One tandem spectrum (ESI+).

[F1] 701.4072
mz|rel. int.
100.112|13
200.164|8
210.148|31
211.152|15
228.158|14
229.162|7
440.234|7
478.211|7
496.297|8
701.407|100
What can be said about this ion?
Ion formula probably C42H63KO4P+. Another ion of the same compound would help confirm this. Retention 11.3 min.

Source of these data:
Organism: Alternaria
Instrument: Q Exactive
Material: fungal culture extract
Extract: ethyl acetate
Time: 3 weeks
Method: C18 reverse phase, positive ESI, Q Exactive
Dataset: Chemical and Genetic Fungal Diversity
